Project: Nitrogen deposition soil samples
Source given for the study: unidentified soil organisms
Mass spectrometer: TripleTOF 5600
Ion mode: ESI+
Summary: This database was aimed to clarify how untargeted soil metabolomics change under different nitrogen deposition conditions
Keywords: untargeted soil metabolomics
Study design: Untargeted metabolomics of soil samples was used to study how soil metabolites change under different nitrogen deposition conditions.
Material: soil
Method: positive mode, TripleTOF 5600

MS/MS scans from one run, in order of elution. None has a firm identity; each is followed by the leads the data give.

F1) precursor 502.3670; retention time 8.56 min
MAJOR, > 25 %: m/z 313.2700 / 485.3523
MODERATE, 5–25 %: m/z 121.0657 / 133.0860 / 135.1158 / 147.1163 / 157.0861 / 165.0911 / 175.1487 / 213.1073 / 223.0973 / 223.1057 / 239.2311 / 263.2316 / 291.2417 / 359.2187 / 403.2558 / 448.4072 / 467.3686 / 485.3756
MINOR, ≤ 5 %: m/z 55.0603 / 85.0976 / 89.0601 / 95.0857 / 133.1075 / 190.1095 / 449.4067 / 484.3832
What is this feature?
Low-mass fragments fit 147.1163 C11H15+, 121.0657 C8H9O+.

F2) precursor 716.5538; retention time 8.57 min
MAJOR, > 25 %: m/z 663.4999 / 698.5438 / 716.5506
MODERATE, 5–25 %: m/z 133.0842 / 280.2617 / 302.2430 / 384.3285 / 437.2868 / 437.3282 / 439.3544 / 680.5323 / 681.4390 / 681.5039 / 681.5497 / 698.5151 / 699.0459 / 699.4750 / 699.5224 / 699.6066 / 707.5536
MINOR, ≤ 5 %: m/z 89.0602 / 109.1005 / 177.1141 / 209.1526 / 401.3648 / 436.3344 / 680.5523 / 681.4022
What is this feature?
Ion formula probably C36H78NO12+. The call may need more than this one scan.

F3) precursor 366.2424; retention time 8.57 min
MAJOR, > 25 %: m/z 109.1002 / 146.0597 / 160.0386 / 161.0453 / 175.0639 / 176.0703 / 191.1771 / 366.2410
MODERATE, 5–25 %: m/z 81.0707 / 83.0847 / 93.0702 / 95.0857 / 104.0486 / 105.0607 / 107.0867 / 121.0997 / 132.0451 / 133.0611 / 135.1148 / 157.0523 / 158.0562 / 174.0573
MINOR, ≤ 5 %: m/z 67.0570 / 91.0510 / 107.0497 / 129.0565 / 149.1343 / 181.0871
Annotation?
Ion C24H32NO2+, likely [M+H]+ of C24H31NO2; structure open.
Peaks: 366.2410 C24H32NO2+ precursor; 176.0703 C10H10NO2+ loss of C14H22; 175.0639 C10H9NO2+•; 160.0386 C9H6NO2+; 146.0597 C9H8NO+; 132.0451 C8H6NO+; 109.1002 C8H13+; 107.0867 C8H11+; 104.0486 C7H6N+; 95.0857 C7H11+; 93.0702 C7H9+; 83.0847 C6H11+; 81.0707 C6H9+

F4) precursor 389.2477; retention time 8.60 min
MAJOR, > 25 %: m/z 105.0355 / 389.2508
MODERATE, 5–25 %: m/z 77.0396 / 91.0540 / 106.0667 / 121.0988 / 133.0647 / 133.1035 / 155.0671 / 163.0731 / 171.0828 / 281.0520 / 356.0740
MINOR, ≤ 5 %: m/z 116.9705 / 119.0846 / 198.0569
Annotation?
Low-mass fragments fit 91.0540 C7H7+, 77.0396 C6H5+. Often a marker: 91.0540 (benzyl or tropylium); isomers are possible.

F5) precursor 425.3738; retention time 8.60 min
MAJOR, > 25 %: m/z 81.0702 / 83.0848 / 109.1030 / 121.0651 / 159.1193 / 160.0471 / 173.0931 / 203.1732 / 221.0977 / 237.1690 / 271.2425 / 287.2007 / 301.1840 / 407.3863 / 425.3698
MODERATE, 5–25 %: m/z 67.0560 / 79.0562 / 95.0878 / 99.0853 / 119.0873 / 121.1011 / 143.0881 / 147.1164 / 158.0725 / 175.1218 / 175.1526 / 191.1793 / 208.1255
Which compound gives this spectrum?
Low-mass fragments fit 147.1164 C11H15+, 121.1011 C9H13+, 83.0848 C6H11+, 81.0702 C6H9+.

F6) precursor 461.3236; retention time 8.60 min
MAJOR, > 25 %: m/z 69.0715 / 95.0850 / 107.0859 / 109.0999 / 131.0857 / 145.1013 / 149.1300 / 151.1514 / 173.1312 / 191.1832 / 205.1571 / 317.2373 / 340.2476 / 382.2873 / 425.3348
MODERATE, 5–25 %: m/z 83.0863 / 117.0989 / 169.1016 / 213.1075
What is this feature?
Low-mass fragments fit 169.1016 C13H13+, 145.1013 C11H13+, 131.0857 C10H11+, 107.0859 C8H11+, 95.0850 C7H11+, 83.0863 C6H11+.

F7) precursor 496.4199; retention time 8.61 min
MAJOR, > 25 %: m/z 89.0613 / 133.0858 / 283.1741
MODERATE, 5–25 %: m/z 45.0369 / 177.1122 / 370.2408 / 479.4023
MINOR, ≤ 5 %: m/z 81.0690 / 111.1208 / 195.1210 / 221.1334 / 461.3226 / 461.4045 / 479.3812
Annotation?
Ion C26H58NO7+, likely [M+NH4]+ of C26H54O7; structure open.
Peaks: 283.1741 C12H27O7+
Possible structures for C26H54O7 [M+NH4]+ (probability): 3,6,9,12,15,18-Hexaoxadotriacontan-1-ol, CCCCCCCCCCCCCCOCCOCCOCCOCCOCCOCCO, p=30%; CCCCCCCCCCCCC(C)OCCOCCOCCOCCOCCOCCO (in silico), p=7%; something else, p=63%

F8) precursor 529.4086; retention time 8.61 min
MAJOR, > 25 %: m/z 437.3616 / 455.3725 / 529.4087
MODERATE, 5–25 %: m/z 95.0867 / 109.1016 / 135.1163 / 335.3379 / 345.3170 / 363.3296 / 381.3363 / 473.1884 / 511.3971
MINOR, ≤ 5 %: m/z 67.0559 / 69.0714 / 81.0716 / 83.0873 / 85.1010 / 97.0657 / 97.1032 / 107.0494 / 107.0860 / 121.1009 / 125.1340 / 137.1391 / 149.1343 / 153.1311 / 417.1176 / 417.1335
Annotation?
Ion formula probably C30H57O7+.
Peaks: 529.4087 C30H57O7+ precursor; 511.3971 C30H55O6+ loss of H2O; 455.3725 C27H51O5+ loss of C3H6O2; 437.3616 C27H49O4+ loss of C3H8O3; 381.3363 C24H45O3+ loss of C6H12O4; 135.1163 C10H15+; 121.1009 C9H13+; 109.1016 C8H13+; 107.0860 C8H11+; 107.0494 C7H7O+; 97.0657 C6H9O+; 95.0867 C7H11+; 85.1010 C6H13+
